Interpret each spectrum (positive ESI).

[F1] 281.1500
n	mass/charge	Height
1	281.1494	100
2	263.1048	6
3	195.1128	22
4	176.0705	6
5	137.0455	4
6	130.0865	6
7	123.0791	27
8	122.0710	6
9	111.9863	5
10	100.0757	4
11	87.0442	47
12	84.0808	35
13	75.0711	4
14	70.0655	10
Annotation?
Best ion formula, uncertain: C14H21N2O4+. This scan alone may not settle the call. (p = 0.87). Elutes at 0.5 min.
Candidates, with the chance of each: 30% C[N+](C)(C)CC(=O)NC(Cc1ccc(O)cc1)C(=O)O as [M]+ | 8% Val-Tyr, CC(C)C(N)C(=O)NC(Cc1ccc(O)cc1)C(=O)O as [M+H]+ | 62% other
Peaks: 70.0655 C4H8N+ | 84.0808 C5H10N+ | 87.0442 C4H7O2+ | 100.0757 C5H10NO+ | 130.0865 C6H12NO2+ | 176.0705 C10H10NO2+ | 195.1128 C10H15N2O2+ | 281.1494 C14H21N2O4+ (precursor)

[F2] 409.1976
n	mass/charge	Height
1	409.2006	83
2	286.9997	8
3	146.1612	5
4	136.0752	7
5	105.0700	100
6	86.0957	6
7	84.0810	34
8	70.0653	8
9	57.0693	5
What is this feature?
Fragments with one fitting formula: 105.0700 C8H9+, 84.0810 C5H10N+, 70.0653 C4H8N+. Often a marker: 84.0810 (lysine or pipecolate immonium); isomers are possible. Elutes at 0.5 min.

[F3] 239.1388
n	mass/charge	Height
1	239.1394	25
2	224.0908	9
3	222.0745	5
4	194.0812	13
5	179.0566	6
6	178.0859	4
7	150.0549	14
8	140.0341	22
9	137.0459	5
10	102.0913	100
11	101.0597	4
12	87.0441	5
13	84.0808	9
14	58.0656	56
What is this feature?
Likely formula C12H18N2O3 ([M+H]+, ion C12H19N2O3+). This scan alone may not settle the call. (p = 0.84). Elutes at 0.4 min.
Peaks: 58.0656 C3H8N+ | 84.0808 C5H10N+ | 87.0441 C4H7O2+ | 101.0597 C5H9O2+ | 102.0913 C5H12NO+ | 140.0341 C6H6NO3+ | 150.0549 C8H8NO2+ | 194.0812 C10H12NO3+ | 239.1394 C12H19N2O3+ (precursor)

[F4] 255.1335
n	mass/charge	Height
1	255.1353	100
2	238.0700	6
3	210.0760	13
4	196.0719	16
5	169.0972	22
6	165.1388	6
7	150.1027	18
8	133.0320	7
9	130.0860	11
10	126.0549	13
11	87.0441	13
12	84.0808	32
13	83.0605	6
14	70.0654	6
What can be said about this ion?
Likely formula C12H18N2O4 ([M+H]+, ion C12H19N2O4+). Class: Carboxylic acids and derivatives. (p = 0.90). Elutes at 0.4 min.
Candidates for C12H18N2O4 [M+H]+, with the chance of each: 25% Pyridosine, Cc1cc(=O)c(O)cn1CCCCC(N)C(=O)O | 7% Furosine, NC(CCCCNCC(=O)c1ccco1)C(=O)O | 4% Cc1c(O)c(=O)ccn1CCCCC(N)C(=O)O | 64% other
Peaks: 70.0654 C4H8N+ | 83.0605 C4H7N2+ | 84.0808 C5H10N+ | 87.0441 C4H7O2+ | 126.0549 C6H8NO2+ | 130.0860 C6H12NO2+ | 165.1388 C10H17N2+ | 169.0972 C8H13N2O2+ | 210.0760 C10H12NO4+ | 255.1353 C12H19N2O4+ (precursor)

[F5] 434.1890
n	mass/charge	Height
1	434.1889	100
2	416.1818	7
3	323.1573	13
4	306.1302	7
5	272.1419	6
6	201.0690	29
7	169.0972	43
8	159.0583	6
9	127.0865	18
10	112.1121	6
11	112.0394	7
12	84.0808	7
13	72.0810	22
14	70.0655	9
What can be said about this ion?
Likely formula C17H31N5O4S2 ([M+H]+, ion C17H32N5O4S2+). Class: Carboxylic acids and derivatives. (p = 0.87). Elutes at 0.4 min.
Peaks: 70.0655 C4H8N+ | 72.0810 C4H10N+ | 84.0808 C5H10N+ | 112.0394 C5H6NO2+ | 112.1121 C7H14N+ | 127.0865 C6H11N2O+ | 159.0583 C6H11N2OS+ | 169.0972 C8H13N2O2+ | 272.1419 C12H22N3O2S+ | 306.1302 C12H24N3O2S2+ | 323.1573 C12H27N4O2S2+ | 434.1889 C17H32N5O4S2+ (precursor)

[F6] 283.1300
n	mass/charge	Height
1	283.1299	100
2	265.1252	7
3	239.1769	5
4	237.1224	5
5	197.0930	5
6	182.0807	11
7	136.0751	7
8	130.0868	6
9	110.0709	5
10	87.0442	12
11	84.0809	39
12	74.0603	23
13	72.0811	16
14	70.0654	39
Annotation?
Fragments with one fitting formula: 130.0868 C6H12NO2+, 110.0709 C5H8N3+, 87.0442 C4H7O2+, 84.0809 C5H10N+, 74.0603 C3H8NO+, 72.0811 C4H10N+, 70.0654 C4H8N+. Often a marker: 84.0809 (lysine or pipecolate immonium), 70.0654 (proline immonium); isomers are possible. Formula candidates: C14H15N6O+ (score 0.29, explains 65%). Elutes at 0.4 min.

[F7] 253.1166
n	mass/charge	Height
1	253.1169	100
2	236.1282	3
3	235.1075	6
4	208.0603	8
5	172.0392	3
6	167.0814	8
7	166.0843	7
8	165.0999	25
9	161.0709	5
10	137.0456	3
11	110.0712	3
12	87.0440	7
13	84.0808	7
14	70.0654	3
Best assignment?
Best ion formula, uncertain: C10H18N2NaO4+. This scan alone may not settle the call. (p = 0.55). Elutes at 0.5 min.
Candidates for C10H18N2O4 [M+Na]+, with the chance of each: 24% N,N'-Diacetyl-lysine, CC(=O)NCCCCC(NC(C)=O)C(=O)O | 76% other
Peaks: 70.0654 C4H8N+ | 84.0808 C5H10N+ | 87.0440 C4H7O2+ | 161.0709 C9H9N2O+ | 165.0999 C7H14N2NaO+ | 166.0843 C7H13NNaO2+ | 167.0814 C8H11N2O2+ | 253.1169 C10H18N2NaO4+ (precursor)

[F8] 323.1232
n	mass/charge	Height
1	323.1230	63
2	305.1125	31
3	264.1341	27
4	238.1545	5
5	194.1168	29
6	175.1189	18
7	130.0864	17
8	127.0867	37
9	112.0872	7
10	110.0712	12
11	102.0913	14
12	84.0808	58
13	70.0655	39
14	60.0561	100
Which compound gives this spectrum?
Best ion formula, uncertain: C15H19N2O6+. This scan alone may not settle the call. (p = 0.75). Elutes at 0.5 min.
Peaks: 70.0655 C4H8N+ | 84.0808 C5H10N+ | 102.0913 C5H12NO+ | 127.0867 C6H11N2O+ | 130.0864 C6H12NO2+ | 194.1168 C11H16NO2+ | 305.1125 C15H17N2O5+ | 323.1230 C15H19N2O6+ (precursor)

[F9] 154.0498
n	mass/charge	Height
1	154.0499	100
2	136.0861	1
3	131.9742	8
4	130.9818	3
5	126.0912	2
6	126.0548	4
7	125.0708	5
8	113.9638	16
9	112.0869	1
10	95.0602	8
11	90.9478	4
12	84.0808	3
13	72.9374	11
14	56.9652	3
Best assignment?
Likely inorganic or metal-containing ion. This scan alone may not settle the call. (p = 0.78). Elutes at 0.5 min.

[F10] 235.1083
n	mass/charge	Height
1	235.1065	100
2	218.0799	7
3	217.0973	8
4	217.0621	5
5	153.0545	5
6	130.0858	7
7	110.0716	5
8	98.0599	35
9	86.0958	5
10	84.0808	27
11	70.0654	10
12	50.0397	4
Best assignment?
Best ion formula, uncertain: C12H15N2O3+. This scan alone may not settle the call. (p = 0.74). Elutes at 0.5 min.
Peaks: 70.0654 C4H8N+ | 84.0808 C5H10N+ | 98.0599 C5H8NO+ | 130.0858 C6H12NO2+ | 153.0545 C8H9O3+ | 217.0973 C12H13N2O2+ | 235.1065 C12H15N2O3+ (precursor)

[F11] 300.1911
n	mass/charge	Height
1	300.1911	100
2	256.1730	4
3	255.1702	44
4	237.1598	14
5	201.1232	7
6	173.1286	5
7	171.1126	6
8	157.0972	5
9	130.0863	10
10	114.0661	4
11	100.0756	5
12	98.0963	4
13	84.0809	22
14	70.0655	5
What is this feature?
Best ion formula, uncertain: C14H26N3O4+. This scan alone may not settle the call. (p = 0.72). Elutes at 0.5 min.
Peaks: 70.0655 C4H8N+ | 84.0809 C5H10N+ | 98.0963 C6H12N+ | 100.0756 C5H10NO+ | 114.0661 C4H8N3O+ | 130.0863 C6H12NO2+ | 157.0972 C7H13N2O2+ | 171.1126 C8H15N2O2+ | 173.1286 C8H17N2O2+ | 201.1232 C9H17N2O3+ | 237.1598 C13H21N2O2+ | 255.1702 C13H23N2O3+ | 300.1911 C14H26N3O4+ (precursor)

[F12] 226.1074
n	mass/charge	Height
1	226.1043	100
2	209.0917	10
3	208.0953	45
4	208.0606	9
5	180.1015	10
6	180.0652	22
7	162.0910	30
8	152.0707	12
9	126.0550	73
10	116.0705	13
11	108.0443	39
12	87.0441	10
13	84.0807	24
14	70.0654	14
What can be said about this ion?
Precursor loses CH2O2 to 180.1015, C2H6O to 180.0652, CH2O2 + H2O to 162.0910. Fragments with one fitting formula: 152.0707 C8H10NO2+, 126.0550 C6H8NO2+, 116.0705 C5H10NO2+, 108.0443 C6H6NO+, 87.0441 C4H7O2+, 84.0807 C5H10N+, 70.0654 C4H8N+. Often a marker: 84.0807 (lysine or pipecolate immonium), 70.0654 (proline immonium); isomers are possible. Elutes at 0.5 min.

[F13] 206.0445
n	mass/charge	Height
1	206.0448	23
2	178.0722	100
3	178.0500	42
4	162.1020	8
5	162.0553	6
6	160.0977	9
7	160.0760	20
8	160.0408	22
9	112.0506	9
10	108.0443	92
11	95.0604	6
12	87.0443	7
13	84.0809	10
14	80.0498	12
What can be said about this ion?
Ion formula C10H8NO4+; adduct and structure open. This scan alone may not settle the call. Elutes at 0.4 min.

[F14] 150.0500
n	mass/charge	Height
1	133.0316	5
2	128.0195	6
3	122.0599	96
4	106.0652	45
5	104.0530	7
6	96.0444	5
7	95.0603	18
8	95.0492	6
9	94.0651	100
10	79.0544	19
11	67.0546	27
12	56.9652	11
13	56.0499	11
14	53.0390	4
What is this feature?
Fragments with one fitting formula: 79.0544 C6H7+. Elutes at 0.4 min.

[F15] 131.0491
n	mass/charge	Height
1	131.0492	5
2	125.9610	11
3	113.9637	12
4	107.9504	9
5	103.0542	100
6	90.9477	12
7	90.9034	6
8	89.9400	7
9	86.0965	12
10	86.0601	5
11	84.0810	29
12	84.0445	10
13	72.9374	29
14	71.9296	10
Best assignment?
Precursor loses CO to 103.0542. Fragments with one fitting formula: 103.0542 C8H7+, 84.0810 C5H10N+. Often a marker: 84.0810 (lysine or pipecolate immonium); isomers are possible. Elutes at 0.5 min.

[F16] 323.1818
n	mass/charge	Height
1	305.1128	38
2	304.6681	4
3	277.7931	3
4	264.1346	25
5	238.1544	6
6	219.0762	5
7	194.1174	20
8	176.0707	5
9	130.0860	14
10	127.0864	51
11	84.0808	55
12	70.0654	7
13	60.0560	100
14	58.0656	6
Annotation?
Fragments with one fitting formula: 130.0860 C6H12NO2+, 127.0864 C6H11N2O+, 84.0808 C5H10N+, 70.0654 C4H8N+, 58.0656 C3H8N+. Often a marker: 84.0808 (lysine or pipecolate immonium); isomers are possible. Formula candidates: C14H23N6O3+ (score 0.27, explains 83%). Elutes at 0.4 min.

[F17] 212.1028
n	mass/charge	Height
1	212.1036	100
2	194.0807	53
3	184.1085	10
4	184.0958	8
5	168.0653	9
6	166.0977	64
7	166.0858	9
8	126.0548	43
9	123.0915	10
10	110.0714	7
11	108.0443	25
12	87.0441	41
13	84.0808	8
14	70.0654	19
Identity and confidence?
Best ion formula, uncertain: C9H14N3O3+. (p = 0.78). Elutes at 0.4 min.
Peaks: 70.0654 C4H8N+ | 84.0808 C5H10N+ | 87.0441 C4H7O2+ | 108.0443 C6H6NO+ | 110.0714 C5H8N3+ | 123.0915 C7H11N2+ | 126.0548 C6H8NO2+ | 166.0977 C8H12N3O+ | 168.0653 C8H10NO3+ | 184.1085 C8H14N3O2+ | 212.1036 C9H14N3O3+ (precursor)

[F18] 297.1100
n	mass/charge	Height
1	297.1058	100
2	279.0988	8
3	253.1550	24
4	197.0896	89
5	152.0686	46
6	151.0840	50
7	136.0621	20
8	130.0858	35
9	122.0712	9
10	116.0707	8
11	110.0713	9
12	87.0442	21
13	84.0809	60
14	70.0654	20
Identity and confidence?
Fragments with one fitting formula: 136.0621 C5H6N5+, 122.0712 C6H8N3+, 116.0707 C5H10NO2+, 110.0713 C5H8N3+, 87.0442 C4H7O2+, 84.0809 C5H10N+, 70.0654 C4H8N+. Often a marker: 136.0621 (protonated adenine), 84.0809 (lysine or pipecolate immonium), 70.0654 (proline immonium); isomers are possible. Elutes at 0.4 min.

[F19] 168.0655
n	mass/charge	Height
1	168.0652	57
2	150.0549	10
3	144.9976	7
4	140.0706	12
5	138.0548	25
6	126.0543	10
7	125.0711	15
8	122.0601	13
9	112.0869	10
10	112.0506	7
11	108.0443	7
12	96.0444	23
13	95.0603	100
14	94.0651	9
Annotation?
Best ion formula, uncertain: C8H10NO3+. Elutes at 0.4 min.

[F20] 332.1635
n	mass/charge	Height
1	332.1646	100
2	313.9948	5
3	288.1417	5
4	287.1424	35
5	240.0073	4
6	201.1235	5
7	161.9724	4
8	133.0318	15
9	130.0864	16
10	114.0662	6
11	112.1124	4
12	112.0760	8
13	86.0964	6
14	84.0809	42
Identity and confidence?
Precursor loses CH3NO to 287.1424. Fragments with one fitting formula: 130.0864 C6H12NO2+, 114.0662 C4H8N3O+, 112.1124 C7H14N+, 112.0760 C6H10NO+, 86.0964 C5H12N+, 84.0809 C5H10N+. Often a marker: 84.0809 (lysine or pipecolate immonium); isomers are possible. Formula candidates: C22H22NO2+ (score 0.48, explains 58%); C14H26N3O4S+ (score 0.31, explains 81%). Elutes at 0.5 min.

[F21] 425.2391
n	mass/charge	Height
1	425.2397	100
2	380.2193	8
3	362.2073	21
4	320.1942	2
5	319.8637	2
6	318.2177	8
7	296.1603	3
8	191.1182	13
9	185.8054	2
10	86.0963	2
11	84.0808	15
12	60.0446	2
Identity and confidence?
Likely formula C20H32N4O6 ([M+H]+, ion C20H33N4O6+). Class: Carboxylic acids and derivatives. (p = 0.71). Elutes at 0.5 min.
Peaks: 60.0446 C2H6NO+ | 84.0808 C5H10N+ | 86.0963 C5H12N+ | 191.1182 C11H15N2O+ | 296.1603 C14H22N3O4+ | 318.2177 C18H28N3O2+ | 362.2073 C19H28N3O4+ | 380.2193 C19H30N3O5+ | 425.2397 C20H33N4O6+ (precursor)

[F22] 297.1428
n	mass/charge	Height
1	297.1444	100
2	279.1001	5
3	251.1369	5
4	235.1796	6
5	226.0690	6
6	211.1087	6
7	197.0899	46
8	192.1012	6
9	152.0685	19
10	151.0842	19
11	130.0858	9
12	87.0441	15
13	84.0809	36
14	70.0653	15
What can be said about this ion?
Best ion formula, uncertain: C14H21N2O5+. This scan alone may not settle the call. (p = 0.71). Elutes at 0.5 min.
Peaks: 70.0653 C4H8N+ | 84.0809 C5H10N+ | 87.0441 C4H7O2+ | 130.0858 C6H12NO2+ | 192.1012 C11H14NO2+ | 297.1444 C14H21N2O5+ (precursor)

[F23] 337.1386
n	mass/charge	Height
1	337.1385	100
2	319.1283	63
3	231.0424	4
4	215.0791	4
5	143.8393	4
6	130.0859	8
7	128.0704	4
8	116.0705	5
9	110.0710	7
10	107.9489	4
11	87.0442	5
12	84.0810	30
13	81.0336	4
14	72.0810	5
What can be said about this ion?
Best ion formula, uncertain: C16H21N2O6+. Another ion of the same compound would help confirm this. (p = 0.51). Elutes at 0.4 min.
Peaks: 72.0810 C4H10N+ | 81.0336 C5H5O+ | 84.0810 C5H10N+ | 87.0442 C4H7O2+ | 116.0705 C5H10NO2+ | 128.0704 C6H10NO2+ | 130.0859 C6H12NO2+ | 319.1283 C16H19N2O5+ | 337.1385 C16H21N2O6+ (precursor)

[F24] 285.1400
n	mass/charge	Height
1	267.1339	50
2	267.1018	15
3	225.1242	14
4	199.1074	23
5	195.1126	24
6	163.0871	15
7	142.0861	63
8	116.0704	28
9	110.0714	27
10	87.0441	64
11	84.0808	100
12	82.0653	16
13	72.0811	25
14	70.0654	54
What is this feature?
Fragments with one fitting formula: 142.0861 C7H12NO2+, 116.0704 C5H10NO2+, 110.0714 C5H8N3+, 84.0808 C5H10N+, 82.0653 C5H8N+, 72.0811 C4H10N+, 70.0654 C4H8N+. Often a marker: 110.0714 (histidine immonium), 84.0808 (lysine or pipecolate immonium), 70.0654 (proline immonium); isomers are possible. Elutes at 0.4 min.

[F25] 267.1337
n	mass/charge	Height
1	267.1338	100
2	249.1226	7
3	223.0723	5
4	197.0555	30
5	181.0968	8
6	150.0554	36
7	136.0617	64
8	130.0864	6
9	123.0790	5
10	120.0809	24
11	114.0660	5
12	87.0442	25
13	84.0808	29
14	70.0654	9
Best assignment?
Best ion formula, uncertain: C13H19N2O4+. This scan alone may not settle the call. (p = 0.82). Elutes at 0.5 min.
Peaks: 70.0654 C4H8N+ | 84.0808 C5H10N+ | 87.0442 C4H7O2+ | 120.0809 C8H10N+ | 130.0864 C6H12NO2+ | 150.0554 C8H8NO2+ | 181.0968 C9H13N2O2+ | 197.0555 C8H9N2O4+ | 223.0723 C10H11N2O4+ | 249.1226 C13H17N2O3+ | 267.1338 C13H19N2O4+ (precursor)

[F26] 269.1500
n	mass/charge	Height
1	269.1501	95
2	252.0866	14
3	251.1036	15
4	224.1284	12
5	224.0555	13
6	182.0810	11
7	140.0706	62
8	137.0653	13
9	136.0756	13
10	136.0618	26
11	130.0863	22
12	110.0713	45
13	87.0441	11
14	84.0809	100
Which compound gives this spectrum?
Precursor loses CH3NO to 224.1284. Fragments with one fitting formula: 140.0706 C7H10NO2+, 136.0756 C8H10NO+, 136.0618 C5H6N5+, 130.0863 C6H12NO2+, 110.0713 C5H8N3+, 87.0441 C4H7O2+, 84.0809 C5H10N+. Often a marker: 136.0618 (protonated adenine), 110.0713 (histidine immonium), 84.0809 (lysine or pipecolate immonium); isomers are possible. Elutes at 0.4 min.

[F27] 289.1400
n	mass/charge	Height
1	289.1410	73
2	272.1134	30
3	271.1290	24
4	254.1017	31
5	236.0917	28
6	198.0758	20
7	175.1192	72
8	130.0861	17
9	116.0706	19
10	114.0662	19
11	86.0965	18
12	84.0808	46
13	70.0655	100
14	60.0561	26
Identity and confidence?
Best ion formula, uncertain: C12H21N2O6+. (p = 0.78). Elutes at 0.4 min.
Peaks: 70.0655 C4H8N+ | 84.0808 C5H10N+ | 86.0965 C5H12N+ | 116.0706 C5H10NO2+ | 130.0861 C6H12NO2+ | 198.0758 C9H12NO4+ | 236.0917 C12H14NO4+ | 254.1017 C12H16NO5+ | 271.1290 C12H19N2O5+ | 272.1134 C12H18NO6+ | 289.1410 C12H21N2O6+ (precursor)

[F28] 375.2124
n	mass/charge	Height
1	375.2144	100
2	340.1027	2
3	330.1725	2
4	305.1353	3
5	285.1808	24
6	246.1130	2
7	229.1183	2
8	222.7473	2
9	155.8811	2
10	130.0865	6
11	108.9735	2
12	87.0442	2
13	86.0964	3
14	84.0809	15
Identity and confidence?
Formula candidates: C17H31N2O7+ (score 0.66, explains 67%). The first would be C17H30N2O7 as [M+H]+. If C17H31N2O7+: fragments: 305.1353 C12H21N2O7+, 285.1808 C14H25N2O4+, 246.1130 C14H16NO3+, 229.1183 C10H17N2O4+, 130.0865 C6H12NO2+, 87.0442 C4H7O2+, 86.0964 C5H12N+, 84.0809 C5H10N+. Elutes at 0.4 min.

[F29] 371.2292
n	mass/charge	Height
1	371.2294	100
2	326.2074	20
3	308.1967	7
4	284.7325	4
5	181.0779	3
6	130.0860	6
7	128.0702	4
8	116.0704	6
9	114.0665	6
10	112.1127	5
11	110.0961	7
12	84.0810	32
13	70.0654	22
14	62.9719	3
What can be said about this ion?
Precursor loses CH3NO to 326.2074. Fragments with one fitting formula: 130.0860 C6H12NO2+, 128.0702 C6H10NO2+, 116.0704 C5H10NO2+, 114.0665 C4H8N3O+, 110.0961 C7H12N+, 84.0810 C5H10N+, 70.0654 C4H8N+. Often a marker: 84.0810 (lysine or pipecolate immonium), 70.0654 (proline immonium); isomers are possible. Elutes at 0.4 min.

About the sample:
Source: Mus musculus
Mass spectrometer: Q Exactive
Study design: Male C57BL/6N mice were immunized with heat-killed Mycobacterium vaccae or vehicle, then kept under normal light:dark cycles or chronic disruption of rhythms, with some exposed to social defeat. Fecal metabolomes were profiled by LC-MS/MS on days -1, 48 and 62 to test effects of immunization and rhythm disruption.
This injection: latitude and longitude as deposited: 40.10 N, 107.25 W; strain: C57BL/6N; social defeat: SHC; time: day 48; material: feces; setting: chronic disruption of rhythms; treatment: vehicle (borate-buffered saline); method: C18 reverse phase, positive mode, Q Exactive
Project: ONR Primary - Stool
Keywords: GNPS, stool, sleep, metabolomics
